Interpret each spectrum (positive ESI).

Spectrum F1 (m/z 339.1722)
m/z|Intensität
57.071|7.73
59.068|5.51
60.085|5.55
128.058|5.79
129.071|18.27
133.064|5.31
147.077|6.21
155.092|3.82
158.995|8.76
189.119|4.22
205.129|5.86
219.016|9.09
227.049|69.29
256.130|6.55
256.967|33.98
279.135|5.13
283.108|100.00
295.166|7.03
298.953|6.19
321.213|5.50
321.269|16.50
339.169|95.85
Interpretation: Tentative composition C20H23N2O3+. tR 1.1 min.

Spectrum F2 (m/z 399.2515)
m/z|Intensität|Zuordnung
55.057|1.51|
57.074|1.53|
85.030|2.58|
98.985|1.66|H4O4P+
101.096|3.41|C6H13O+
107.085|1.44|C8H11+
119.085|4.13|C9H11+
120.091|1.51|
135.083|3.03|
136.082|2.10|
199.073|22.28|C6H16O5P+
207.102|1.99|C12H15O3+
208.104|1.79|
209.115|1.45|
243.098|1.79|C8H20O6P+
264.132|1.56|
265.132|2.71|
299.162|30.79|C12H28O6P+
317.114|2.19|
338.970|2.27|
381.323|1.33|
399.251|100.00|C18H40O7P+ (precursor)
Interpretation: Tentatively Tri(butoxyethyl)phosphate, CCCCOCCOP(=O)(OCCOCCCC)OCCOCCCC (C18H39O7P, [M+H]+). Likely class: Organic phosphoric acids and derivatives. tR 1.2 min.
Ranked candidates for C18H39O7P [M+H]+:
Tri(butoxyethyl)phosphate, CCCCOCCOP(=O)(OCCOCCCC)OCCOCCCC 64%
tris[1-(2-methylpropoxy)ethyl] phosphate, CC(C)COC(C)OP(=O)(OC(C)OCC(C)C)OC(C)OCC(C)C 13%
tris(1-propoxypropyl) phosphate, CCCOC(CC)OP(=O)(OC(CC)OCCC)OC(CC)OCCC 6%
other 17%

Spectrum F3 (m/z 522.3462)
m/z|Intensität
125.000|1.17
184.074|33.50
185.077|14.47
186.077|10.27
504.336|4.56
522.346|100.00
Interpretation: Likely the lipid LPC 18:2 (C26H50NO7P, [M+H]+). The selected precursor is its M+2 isotope peak. tR 1.2 min.

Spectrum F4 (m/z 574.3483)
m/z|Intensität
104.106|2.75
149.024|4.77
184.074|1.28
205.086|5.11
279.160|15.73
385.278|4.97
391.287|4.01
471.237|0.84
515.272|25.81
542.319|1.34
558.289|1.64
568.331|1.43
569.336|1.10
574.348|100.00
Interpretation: Losses from the precursor: C3H9N to 515.272. Fragments with one fitting formula: 104.106 C5H14NO+. Candidate ion formulas, none certain: C31H48N3O7+ (81% of fragment height). tR 1.2 min.

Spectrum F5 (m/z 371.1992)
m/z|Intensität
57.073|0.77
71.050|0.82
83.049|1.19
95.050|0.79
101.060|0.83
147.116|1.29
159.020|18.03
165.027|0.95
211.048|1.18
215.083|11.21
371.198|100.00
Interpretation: Reads as metal adduct ion. tR 1.3 min.

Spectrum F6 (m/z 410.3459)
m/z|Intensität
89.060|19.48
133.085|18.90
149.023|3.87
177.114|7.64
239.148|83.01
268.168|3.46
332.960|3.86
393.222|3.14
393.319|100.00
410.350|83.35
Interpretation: Losses from the precursor: NH3 to 393.319. Fragments with one fitting formula: 89.060 C4H9O2+. Often a marker: 89.060 (polyethylene glycol unit); isomers are possible. tR 1.4 min.

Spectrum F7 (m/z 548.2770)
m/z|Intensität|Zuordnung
184.072|38.84|
185.076|12.73|
186.077|9.06|
385.273|3.15|
407.255|2.90|
425.263|4.85|
487.222|20.85|C25H37NaO6P+ (C2H7NO lost)
505.233|93.97|C25H39NaO7P+ (C2H5N lost)
530.353|9.92|
531.206|3.35|
548.272|100.00|C27H44NNaO7P+ (precursor)
Interpretation: Tentatively the lipid LPE 22:6 (C27H44NO7P, [M+Na]+). This scan alone may not settle the call. tR 1.4 min.

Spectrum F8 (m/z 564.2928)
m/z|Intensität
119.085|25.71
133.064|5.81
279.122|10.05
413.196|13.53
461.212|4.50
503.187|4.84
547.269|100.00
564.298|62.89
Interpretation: Fragments with one fitting formula: 119.085 C9H11+. Candidate ion formulas, none certain: C25H46N3O9S+ (78% of fragment height). tR 1.5 min.

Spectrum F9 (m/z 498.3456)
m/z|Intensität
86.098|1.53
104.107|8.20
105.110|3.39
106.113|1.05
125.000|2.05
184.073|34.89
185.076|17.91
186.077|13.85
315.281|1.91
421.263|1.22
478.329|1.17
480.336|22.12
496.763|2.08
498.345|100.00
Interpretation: Tentative composition C24H51NO7P+. The selected precursor is its M+2 isotope peak. tR 1.6 min.

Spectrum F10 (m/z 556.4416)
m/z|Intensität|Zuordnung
89.060|4.86|C4H9O2+
133.086|9.83|C6H13O3+
177.111|6.27|C8H17O4+
184.073|2.31|
221.139|1.89|C10H21O5+
283.176|1.68|
327.202|2.00|C14H31O8+
371.228|41.80|C16H35O9+
480.335|1.46|
497.345|5.25|
498.346|29.30|
526.302|5.78|
526.804|2.16|
539.415|8.02|C28H59O9+ (NH3 lost)
556.441|100.00|C28H62NO9+ (precursor)
Interpretation: [M+NH4]+ of C28H58O9; a weak lead is Octaethylene glycol monododecyl ether, CCCCCCCCCCCCOCCOCCOCCOCCOCCOCCOCCOCCO or something close to it. Likely class: Organooxygen compounds. tR 1.6 min.
Ranked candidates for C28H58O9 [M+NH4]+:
Octaethylene glycol monododecyl ether, CCCCCCCCCCCCOCCOCCOCCOCCOCCOCCOCCOCCO 57%
CCCCCCCCCCC(C)OCCOCCOCCOCCOCCOCCOCCOCCO (in silico) 3%
other 40%

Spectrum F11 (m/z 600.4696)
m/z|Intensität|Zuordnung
89.060|3.37|C4H9O2+
133.086|8.06|C6H13O3+
177.112|5.79|C8H17O4+
221.138|1.63|C10H21O5+
265.163|1.09|
327.202|1.22|
371.225|1.99|C16H35O9+
415.255|34.94|C18H39O10+
437.205|3.50|
459.247|7.12|
518.324|17.48|
540.303|2.14|
583.444|4.90|
600.468|100.00|C30H66NO10+ (precursor)
Interpretation: [M+NH4]+ of C30H62O10; a weak lead is Polidocanol, CCCCCCCCCCCCOCCOCCOCCOCCOCCOCCOCCOCCOCCO or something close to it. tR 1.6 min.
Ranked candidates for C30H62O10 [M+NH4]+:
Polidocanol, CCCCCCCCCCCCOCCOCCOCCOCCOCCOCCOCCOCCOCCO 66%
CCCCCCCCCCC(C)OCCOCCOCCOCCOCCOCCOCCOCCOCCO (in silico) 3%
other 31%

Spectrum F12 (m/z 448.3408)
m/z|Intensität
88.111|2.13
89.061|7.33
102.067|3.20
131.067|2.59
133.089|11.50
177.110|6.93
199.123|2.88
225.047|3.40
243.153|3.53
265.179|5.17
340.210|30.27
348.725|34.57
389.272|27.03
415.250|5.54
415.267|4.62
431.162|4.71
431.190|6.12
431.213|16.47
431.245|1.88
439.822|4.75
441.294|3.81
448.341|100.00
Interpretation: Tentative composition C25H47NNaO4+. Another ion of the same compound would help confirm this. tR 1.8 min.

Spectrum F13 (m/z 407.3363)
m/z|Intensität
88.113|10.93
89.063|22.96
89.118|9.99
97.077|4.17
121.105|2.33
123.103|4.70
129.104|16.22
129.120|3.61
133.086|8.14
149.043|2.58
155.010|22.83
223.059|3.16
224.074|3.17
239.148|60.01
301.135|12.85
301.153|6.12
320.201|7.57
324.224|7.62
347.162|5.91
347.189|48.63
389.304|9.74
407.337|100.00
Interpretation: Fragments with one fitting formula: 133.086 C6H13O3+, 88.113 C5H14N+. tR 1.8 min.

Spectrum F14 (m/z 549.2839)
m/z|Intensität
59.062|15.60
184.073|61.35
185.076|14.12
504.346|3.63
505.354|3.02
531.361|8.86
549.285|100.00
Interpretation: Candidate ion formulas, none certain: C27H42N4O6P+ (54% of fragment height). tR 1.8 min.

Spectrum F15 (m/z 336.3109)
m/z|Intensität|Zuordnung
89.060|22.64|
133.086|9.11|
151.096|100.00|C6H15O4+
319.286|47.02|
336.315|48.22|
Interpretation: Likely Triethylene Glycol Monododecyl Ether, CCCCCCCCCCCCOCCOCCOCCO or a close isomer (C18H38O4, [M+NH4]+). Likely class: Organooxygen compounds. tR 1.8 min.
Ranked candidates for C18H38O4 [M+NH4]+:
Triethylene Glycol Monododecyl Ether, CCCCCCCCCCCCOCCOCCOCCO 80%
2-[2-[2-(10-methylundecoxy)ethoxy]ethoxy]ethanol, CC(C)CCCCCCCCCOCCOCCOCCO 3%
other 17%

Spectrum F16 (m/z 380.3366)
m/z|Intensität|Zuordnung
89.060|16.22|
102.128|8.12|
133.086|18.43|
151.096|3.99|
177.112|5.89|
195.123|100.00|C8H19O5+
320.201|3.27|
363.312|74.76|
380.337|51.42|C20H46NO5+ (precursor)
Interpretation: Likely 3,6,9,12-Tetraoxatetracosan-1-ol, CCCCCCCCCCCCOCCOCCOCCOCCO or a close isomer (C20H42O5, [M+NH4]+). Likely class: Organooxygen compounds. tR 1.8 min.
Ranked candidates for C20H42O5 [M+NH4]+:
3,6,9,12-Tetraoxatetracosan-1-ol, CCCCCCCCCCCCOCCOCCOCCOCCO 79%
2-[2-[2-[2-(3-methylundecoxy)ethoxy]ethoxy]ethoxy]ethanol, CCCCCCCCC(C)CCOCCOCCOCCOCCO 4%
other 17%

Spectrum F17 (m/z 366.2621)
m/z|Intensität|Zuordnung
88.113|100.00|C5H14N+
325.211|10.19|
366.263|27.32|C21H36NO4+ (precursor)
Interpretation: Tentative composition C21H36NO4+. tR 1.9 min.

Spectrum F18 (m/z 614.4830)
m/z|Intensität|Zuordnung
89.060|2.74|C4H9O2+
133.085|6.84|C6H13O3+
177.111|4.32|
221.139|1.52|C10H21O5+
265.165|0.86|
327.202|0.85|
371.231|1.25|
415.254|27.49|C18H39O10+
451.221|2.68|
473.262|3.50|
532.339|10.56|
554.316|1.43|
597.458|5.38|C31H65O10+ (NH3 lost)
614.484|100.00|C31H68NO10+ (precursor)
Interpretation: Likely formula C31H64O10 ([M+NH4]+, ion C31H68NO10+). tR 2.0 min.
Ranked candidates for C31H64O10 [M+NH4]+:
CCCCCCCCCCCCCOCCOCCOCCOCCOCCOCCOCCOCCOCCO 17%
CC(C)CCCCCCCCCCOCCOCCOCCOCCOCCOCCOCCOCCOCCO 7%
CCCCCCCCCCCC(C)OCCOCCOCCOCCOCCOCCOCCOCCOCCO (in silico) 6%
other 70%

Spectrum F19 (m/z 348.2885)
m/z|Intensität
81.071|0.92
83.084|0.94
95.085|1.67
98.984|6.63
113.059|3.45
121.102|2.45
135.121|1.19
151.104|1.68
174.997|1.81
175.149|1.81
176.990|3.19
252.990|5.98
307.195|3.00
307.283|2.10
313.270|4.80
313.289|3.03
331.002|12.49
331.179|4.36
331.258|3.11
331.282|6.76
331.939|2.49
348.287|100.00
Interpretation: Tentative composition C22H38NO2+. tR 2.1 min.

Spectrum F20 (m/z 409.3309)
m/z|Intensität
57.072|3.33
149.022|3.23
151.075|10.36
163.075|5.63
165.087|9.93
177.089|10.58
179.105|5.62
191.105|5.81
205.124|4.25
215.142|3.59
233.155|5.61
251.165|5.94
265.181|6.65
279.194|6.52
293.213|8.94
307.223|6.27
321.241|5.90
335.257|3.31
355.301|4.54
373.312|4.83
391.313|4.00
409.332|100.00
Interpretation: Tentative composition C25H45O4+. This scan alone may not settle the call. tR 2.1 min.

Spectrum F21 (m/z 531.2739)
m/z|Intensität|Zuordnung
119.085|52.73|C9H11+
133.065|10.61|C9H9O+
235.147|3.70|C18H19+
243.099|2.04|
263.126|5.91|C15H19O4+
307.117|5.25|C16H19O6+
397.201|11.22|C24H29O5+
411.180|8.42|C24H27O6+
472.287|2.15|
531.275|100.00|C33H39O6+ (precursor)
Interpretation: Tentative composition C33H39O6+. Another ion of the same compound would help confirm this. tR 2.1 min.

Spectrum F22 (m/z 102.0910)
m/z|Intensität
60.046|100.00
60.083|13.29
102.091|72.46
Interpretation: Tentative composition C5H12NO+. tR 2.1 min.

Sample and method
Sample origin: Mus musculus
Material: plasma
Time: 16 weeks of age
Strain: C57BL/6
Treatment: high-fat diet
Dataset: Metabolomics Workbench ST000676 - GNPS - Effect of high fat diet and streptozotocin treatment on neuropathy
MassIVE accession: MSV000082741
